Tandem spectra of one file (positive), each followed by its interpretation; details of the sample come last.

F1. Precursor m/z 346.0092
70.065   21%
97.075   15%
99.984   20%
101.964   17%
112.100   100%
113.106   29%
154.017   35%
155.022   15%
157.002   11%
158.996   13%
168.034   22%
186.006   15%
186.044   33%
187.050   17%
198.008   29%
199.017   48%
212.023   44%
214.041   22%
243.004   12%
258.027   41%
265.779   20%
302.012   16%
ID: Low-mass fragments fit 113.106 C6H13N2+, 70.065 C4H8N+. Commonly read as 70.065 (proline immonium), though other structures fit.

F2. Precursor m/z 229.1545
58.065   9% C3H8N+ (C8H13NO3 lost)
59.072   2%
60.081   14% C3H10N+ (C8H11NO3 lost)
70.066   43% C4H8N+ (C7H13NO3 lost)
114.055   5% C5H8NO2+ (C6H13NO lost)
114.092   3% C6H12NO+ (C5H9NO2 lost)
124.076   4% C7H10NO+ (C4H11NO2 lost)
142.086   50% C7H12NO2+ (C4H9NO lost)
170.080   3% C8H12NO3+ (C3H9N lost)
229.154   100% C11H21N2O3+ precursor
ID: [M]+ of C11H21N2O3; best candidate, uncertain: Tmap, CC(C(=O)N1CCCC1C(=O)[O-])[N+](C)(C)C.
Structure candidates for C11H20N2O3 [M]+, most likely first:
- 0.70 Tmap, CC(C(=O)N1CCCC1C(=O)[O-])[N+](C)(C)C
- 0.30 other

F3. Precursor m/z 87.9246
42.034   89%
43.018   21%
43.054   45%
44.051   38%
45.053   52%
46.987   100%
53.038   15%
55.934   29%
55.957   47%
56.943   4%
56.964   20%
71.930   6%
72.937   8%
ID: Reads as inorganic or metal-containing ion.

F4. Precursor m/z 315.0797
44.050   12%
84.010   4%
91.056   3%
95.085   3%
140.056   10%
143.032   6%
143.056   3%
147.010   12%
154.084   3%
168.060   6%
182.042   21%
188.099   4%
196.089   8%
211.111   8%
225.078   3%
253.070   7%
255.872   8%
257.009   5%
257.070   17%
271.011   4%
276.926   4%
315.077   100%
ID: [M+Na]+ of C10H16N2O8; best candidate, uncertain: EDTA, O=C(O)CN(CCN(CC(=O)O)CC(=O)O)CC(=O)O.

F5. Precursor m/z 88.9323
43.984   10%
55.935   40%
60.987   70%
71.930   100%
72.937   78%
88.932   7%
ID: Reads as inorganic or metal-containing ion.

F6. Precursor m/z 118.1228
44.050   84% C2H6N+ (C4H10O lost)
45.034   28% C2H5O+ (C4H11N lost)
46.065   7% C2H8N+ (C4H8O lost)
55.935   5%
58.066   93% C3H8N+ (C3H8O lost)
59.074   100%
67.935   7%
71.930   14%
72.081   77% C4H10N+ (C2H6O lost)
72.937   14%
74.097   24% C4H12N+ (C2H4O lost)
76.933   6%
83.074   4%
100.112   38% C6H14N+ (H2O lost)
118.123   32% C6H16NO+ precursor
ID: [M+H]+ of C6H15NO, probably N,N-Diethylethanolamine, CCN(CC)CCO. Likely class: Organonitrogen compounds.
Structure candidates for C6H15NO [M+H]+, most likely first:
- 0.79 N,N-Diethylethanolamine, CCN(CC)CCO
- 0.21 other

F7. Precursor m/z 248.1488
42.035   26%
44.050   16% C2H6N+
55.019   9%
69.069   7% C5H9+ (C6H13NO5 lost)
73.028   12% C3H5O2+ (C8H17NO3 lost)
83.050   9% C5H7O+ (C6H15NO4 lost)
85.030   19%
86.097   42% C5H12N+ (C6H10O5 lost)
98.059   6% C5H8NO+ (C6H14O4 lost)
98.097   25% C6H12N+ (C5H10O5 lost)
100.020   15%
100.112   10% C6H14N+ (C5H8O5 lost)
110.095   10%
113.024   7%
116.018   9%
127.039   8% C6H7O3+ (C5H15NO2 lost)
128.108   13%
146.027   11%
158.116   10% C8H16NO2+ (C3H6O3 lost)
188.129   6% C9H18NO3+ (C2H4O2 lost)
203.045   7%
230.138   100% C11H20NO4+ (H2O lost)
ID: Best ion formula, uncertain: C11H22NO5+. This spectrum alone may not be enough to confirm it.
Structure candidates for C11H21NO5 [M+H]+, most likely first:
- 0.15 OCC1OC(O)(CN2CCCCC2)C(O)C1O
- 0.07 2-(piperidin-1-ylmethyl)oxane-2,3,4,5-tetrol, OC1COC(O)(CN2CCCCC2)C(O)C1O
- 0.03 OCC1(O)OC(CN2CCCCC2)C(O)C1O
- 0.75 other

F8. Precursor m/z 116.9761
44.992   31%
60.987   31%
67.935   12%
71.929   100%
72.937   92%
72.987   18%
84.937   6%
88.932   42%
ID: Reads as inorganic or metal-containing ion.

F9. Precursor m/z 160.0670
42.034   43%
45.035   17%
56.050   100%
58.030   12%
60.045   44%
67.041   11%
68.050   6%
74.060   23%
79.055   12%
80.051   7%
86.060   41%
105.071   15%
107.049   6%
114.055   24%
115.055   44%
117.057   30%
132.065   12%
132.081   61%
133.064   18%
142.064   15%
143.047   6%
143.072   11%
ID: Low-mass fragments fit 86.060 C4H8NO+.

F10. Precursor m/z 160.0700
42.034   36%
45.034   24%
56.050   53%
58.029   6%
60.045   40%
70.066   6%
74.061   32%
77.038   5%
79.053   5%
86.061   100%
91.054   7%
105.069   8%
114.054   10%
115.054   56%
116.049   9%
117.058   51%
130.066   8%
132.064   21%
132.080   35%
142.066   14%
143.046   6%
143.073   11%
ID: Low-mass fragments fit 60.045 C2H6NO+, 58.029 C2H4NO+.

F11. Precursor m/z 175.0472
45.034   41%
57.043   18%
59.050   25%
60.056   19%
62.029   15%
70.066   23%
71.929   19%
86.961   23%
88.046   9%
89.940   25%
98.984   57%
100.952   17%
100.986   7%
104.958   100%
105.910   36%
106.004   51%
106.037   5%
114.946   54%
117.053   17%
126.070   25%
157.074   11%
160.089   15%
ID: Low-mass fragments fit 59.050 C3H7O+, 45.034 C2H5O+.

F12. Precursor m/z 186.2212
41.039   16% C3H5+ (C9H23N lost)
57.070   50% C4H9+ (C8H19N lost)
67.964   3%
68.050   5%
70.957   10%
72.937   8%
74.096   18% C4H12N+ (C8H16 lost)
82.982   2%
97.930   3%
98.954   2%
101.024   6%
112.020   5%
113.967   8%
121.991   6%
130.158   47% C8H20N+ (C4H8 lost)
136.934   8%
140.106   8%
140.144   13%
144.870   2%
155.966   3%
167.968   3%
186.221   100% C12H28N+ precursor
ID: Best ion formula, uncertain: C12H28N+. This spectrum alone may not be enough to confirm it.

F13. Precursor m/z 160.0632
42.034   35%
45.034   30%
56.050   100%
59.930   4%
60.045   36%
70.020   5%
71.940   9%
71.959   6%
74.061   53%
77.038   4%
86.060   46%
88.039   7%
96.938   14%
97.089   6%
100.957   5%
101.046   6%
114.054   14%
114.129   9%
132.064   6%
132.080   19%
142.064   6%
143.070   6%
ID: Low-mass fragments fit 56.050 C3H6N+, 42.034 C2H4N+.

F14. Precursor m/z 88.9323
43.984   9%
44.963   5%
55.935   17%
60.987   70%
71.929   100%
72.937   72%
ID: Reads as inorganic or metal-containing ion.

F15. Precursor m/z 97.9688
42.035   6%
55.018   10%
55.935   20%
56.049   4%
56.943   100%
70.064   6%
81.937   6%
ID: Reads as inorganic or metal-containing ion.

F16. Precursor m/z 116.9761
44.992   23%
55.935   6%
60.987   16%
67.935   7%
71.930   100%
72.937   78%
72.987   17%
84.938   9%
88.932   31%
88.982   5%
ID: Reads as inorganic or metal-containing ion.

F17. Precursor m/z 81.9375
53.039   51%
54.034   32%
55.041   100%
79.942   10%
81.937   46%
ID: No confident match or formula.

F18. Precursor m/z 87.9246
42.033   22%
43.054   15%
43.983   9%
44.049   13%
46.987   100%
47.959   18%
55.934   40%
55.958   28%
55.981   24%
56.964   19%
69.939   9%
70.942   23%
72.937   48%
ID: Reads as inorganic or metal-containing ion.

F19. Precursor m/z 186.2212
41.040   5%
57.070   30% C4H9+ (C8H19N lost)
70.067   4%
72.938   8%
74.097   24% C4H12N+ (C8H16 lost)
86.095   6%
95.048   6%
98.936   5%
113.008   3%
128.142   18%
130.159   66% C8H20N+ (C4H8 lost)
141.022   5%
144.863   4%
186.222   100% C12H28N+ precursor
ID: Best ion formula, uncertain: C12H28N+. This spectrum alone may not be enough to confirm it.

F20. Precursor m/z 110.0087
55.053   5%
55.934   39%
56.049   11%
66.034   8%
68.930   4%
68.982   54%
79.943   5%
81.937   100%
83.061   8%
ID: Reads as inorganic or metal-containing ion.

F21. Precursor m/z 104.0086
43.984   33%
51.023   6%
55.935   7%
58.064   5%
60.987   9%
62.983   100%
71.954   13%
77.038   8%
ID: Reads as inorganic or metal-containing ion.

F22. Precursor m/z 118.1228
44.050   97% C2H6N+ (C4H10O lost)
45.034   57% C2H5O+ (C4H11N lost)
58.066   77% C3H8N+ (C3H8O lost)
59.073   100%
67.936   8%
70.066   6% C4H8N+ (C2H8O lost)
71.929   11%
72.081   69% C4H10N+ (C2H6O lost)
72.936   9%
74.097   23% C4H12N+ (C2H4O lost)
89.936   4%
91.054   5%
100.112   43% C6H14N+ (H2O lost)
118.122   17% C6H16NO+ precursor
ID: [M+H]+ of C6H15NO, probably N,N-Diethylethanolamine, CCN(CC)CCO.
Structure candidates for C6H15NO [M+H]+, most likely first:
- 0.79 N,N-Diethylethanolamine, CCN(CC)CCO
- 0.21 other

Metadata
Sample origin: Homo sapiens
Instrument: 6545 Q-TOF LC/MS
Study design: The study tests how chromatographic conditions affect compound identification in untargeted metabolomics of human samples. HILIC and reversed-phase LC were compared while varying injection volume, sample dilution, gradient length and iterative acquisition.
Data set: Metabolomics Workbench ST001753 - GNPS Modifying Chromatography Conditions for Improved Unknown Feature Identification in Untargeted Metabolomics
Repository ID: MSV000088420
